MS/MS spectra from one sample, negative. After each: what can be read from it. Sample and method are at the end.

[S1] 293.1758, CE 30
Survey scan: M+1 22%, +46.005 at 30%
very strong (over 50%) at m/z 293.178 [C17H25O4- precursor]	249.186 [C16H25O2- (loss of CO2)]	193.161 [C13H21O- (loss of C4H4O3)].
strong (15 to 50%) at m/z 192.117	147.820	135.940	50.979.
Which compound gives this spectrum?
C17H25O4-; most likely C17H26O4 as [M-H]-. No structure assigned. This scan alone may not settle the call. tR 908 s.

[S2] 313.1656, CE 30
very strong (over 50%) at m/z 59.014 [C2H3O2-].
strong (15 to 50%) at m/z 313.166 [C16H25O6- precursor]	296.750	92.015	91.021	87.009 [C3H3O3-].
Best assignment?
Best ion formula, uncertain: C16H25O6-. The spectrum may be mixed. tR 907 s.

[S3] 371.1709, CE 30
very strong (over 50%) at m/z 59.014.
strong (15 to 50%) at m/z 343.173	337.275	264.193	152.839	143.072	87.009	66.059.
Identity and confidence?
Best ion formula, uncertain: C18H27O8-. This scan alone may not settle the call. The spectrum may be mixed. tR 908 s.

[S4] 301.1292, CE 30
very strong (over 50%) at m/z 59.014 [C2H3O2-].
strong (15 to 50%) at m/z 174.213	95.955	87.009 [C3H3O3-].
Which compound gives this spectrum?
Best ion formula, uncertain: C14H21O7-. The spectrum may be mixed. tR 908 s.

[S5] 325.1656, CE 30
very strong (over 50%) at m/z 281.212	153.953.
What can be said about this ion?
Best ion formula, uncertain: C17H25O6-. Another ion of the same compound would help confirm this. The spectrum may be mixed. tR 909 s.

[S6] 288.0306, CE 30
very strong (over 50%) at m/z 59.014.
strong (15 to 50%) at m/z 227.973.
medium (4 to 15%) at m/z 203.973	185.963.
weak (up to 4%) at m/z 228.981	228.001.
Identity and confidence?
Tentative formulas, best first: C11H12Cl2N3O2- (score 0.22, explains 76%). The spectrum may be mixed. tR 906 s.

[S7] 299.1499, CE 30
very strong (over 50%) at m/z 299.149 [C15H23O6- precursor]	217.002	87.009 [C3H3O3-]	59.014 [C2H3O2-].
Best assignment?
The ion is C15H23O6-. This scan alone may not settle the call. The spectrum may be mixed. tR 907 s.

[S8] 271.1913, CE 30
very strong (over 50%) at m/z 271.192 [C15H27O4- precursor].
strong (15 to 50%) at m/z 227.129 [C12H19O4- (loss of C3H8)]	196.920	183.101	99.045 [C5H7O2- (loss of C10H20O2)]	87.009 [C3H3O3- (loss of C12H24O)]	73.029 [C3H5O2- (loss of C12H22O2)]	59.014 [C2H3O2-].
What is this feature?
The ion is C15H27O4-. The spectrum may be mixed. tR 908 s.

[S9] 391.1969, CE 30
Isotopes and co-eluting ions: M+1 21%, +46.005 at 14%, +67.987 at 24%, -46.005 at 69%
very strong (over 50%) at m/z 59.014 [C2H3O2-].
strong (15 to 50%) at m/z 292.287	164.801	57.035 [C3H5O-]	53.962	53.958.
Annotation?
Best ion formula, uncertain: C18H31O9-. tR 907 s.

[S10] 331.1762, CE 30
very strong (over 50%) at m/z 59.014 [C2H3O2-].
strong (15 to 50%) at m/z 331.176 [C16H27O7- precursor]	271.119 [C13H19O6- (loss of C3H8O)].
medium (4 to 15%) at m/z 198.842	69.096	52.073.
Which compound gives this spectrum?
The ion is C16H27O7-. This scan alone may not settle the call. The spectrum may be mixed. tR 908 s.

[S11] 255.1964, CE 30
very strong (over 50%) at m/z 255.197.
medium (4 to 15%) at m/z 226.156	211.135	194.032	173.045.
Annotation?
Best ion formula, uncertain: C15H27O3-. The spectrum may be mixed. tR 908 s.

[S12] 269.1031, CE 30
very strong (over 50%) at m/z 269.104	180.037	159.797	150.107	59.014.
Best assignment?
Best ion formula, uncertain: C13H17O6-. This scan alone may not settle the call. The spectrum may be mixed. tR 907 s.

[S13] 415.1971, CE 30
very strong (over 50%) at m/z 59.014 [C2H3O2-].
strong (15 to 50%) at m/z 87.009 [C3H3O3-].
medium (4 to 15%) at m/z 99.968.
Which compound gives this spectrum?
Best ion formula, uncertain: C20H31O9-. The spectrum may be mixed. tR 907 s.

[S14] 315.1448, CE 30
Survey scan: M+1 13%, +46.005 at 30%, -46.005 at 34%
very strong (over 50%) at m/z 59.014 [C2H3O2-].
strong (15 to 50%) at m/z 315.142 [C15H23O7- precursor]	87.009 [C3H3O3-].
Which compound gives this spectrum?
Best ion formula, uncertain: C15H23O7-. tR 906 s.

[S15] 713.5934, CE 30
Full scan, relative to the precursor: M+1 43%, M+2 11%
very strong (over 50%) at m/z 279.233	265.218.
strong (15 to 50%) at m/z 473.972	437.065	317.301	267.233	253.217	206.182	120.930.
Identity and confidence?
Tentative formulas, best first: C42H81O8- (score 0.87, explains 58%). Assuming C42H81O8-: main product ions: 279.233 C18H31O2-, 267.233 C17H31O2-, 265.218 C17H29O2-, 253.217 C16H29O2-. tR 907 s.

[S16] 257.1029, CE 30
very strong (over 50%) at m/z 257.103 [C12H17O6- precursor]	87.009 [C3H3O3- (loss of C9H14O3)].
strong (15 to 50%) at m/z 197.083 [C10H13O4- (loss of C2H4O2)]	157.822	153.092 [C9H13O2- (loss of C3H4O4)]	137.062	73.029 [C3H5O2- (loss of C9H12O4)]	57.034 [C3H5O-].
Which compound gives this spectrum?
Best ion formula, uncertain: C12H17O6-. The spectrum may be mixed. tR 908 s.

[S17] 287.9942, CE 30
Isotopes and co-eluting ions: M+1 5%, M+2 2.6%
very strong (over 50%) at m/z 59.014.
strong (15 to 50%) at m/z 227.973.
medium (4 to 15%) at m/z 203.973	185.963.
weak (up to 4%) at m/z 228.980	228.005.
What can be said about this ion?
Mass differences fit C2H4O2 to 227.973. Tentative formulas, best first: C6H11NO8PS- (score 0.16, explains 73%). tR 908 s.

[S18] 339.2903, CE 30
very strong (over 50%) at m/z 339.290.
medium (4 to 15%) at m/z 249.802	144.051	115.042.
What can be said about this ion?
Best ion formula, uncertain: C21H39O3-. The spectrum may be mixed. tR 908 s.

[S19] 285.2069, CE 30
very strong (over 50%) at m/z 285.208 [C16H29O4- precursor]	59.014 [C2H3O2-].
strong (15 to 50%) at m/z 134.897	111.887.
Annotation?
C16H29O4-; most likely C16H30O4 as [M-H]-. No structure assigned. The spectrum may be mixed. tR 907 s.

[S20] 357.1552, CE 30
very strong (over 50%) at m/z 59.014 [C2H3O2-].
strong (15 to 50%) at m/z 143.072 [C7H11O3-]	113.061 [C6H9O2-]	99.869	87.008 [C3H3O3-].
Which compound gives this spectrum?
Best ion formula, uncertain: C17H25O8-. The spectrum may be mixed. tR 909 s.

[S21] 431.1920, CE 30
very strong (over 50%) at m/z 59.014 [C2H3O2-].
strong (15 to 50%) at m/z 334.233	203.773	143.071 [C7H11O3-]	111.045 [C6H7O2-]	87.009 [C3H3O3-].
Identity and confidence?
Best ion formula, uncertain: C20H31O10-. The spectrum may be mixed. tR 907 s.

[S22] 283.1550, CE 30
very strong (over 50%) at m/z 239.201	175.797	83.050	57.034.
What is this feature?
Best ion formula, uncertain: C15H23O5-. The spectrum may be mixed. tR 908 s.

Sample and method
Mass spectrometer: Thermo Orbitrap ID-X Tribrid
Preparation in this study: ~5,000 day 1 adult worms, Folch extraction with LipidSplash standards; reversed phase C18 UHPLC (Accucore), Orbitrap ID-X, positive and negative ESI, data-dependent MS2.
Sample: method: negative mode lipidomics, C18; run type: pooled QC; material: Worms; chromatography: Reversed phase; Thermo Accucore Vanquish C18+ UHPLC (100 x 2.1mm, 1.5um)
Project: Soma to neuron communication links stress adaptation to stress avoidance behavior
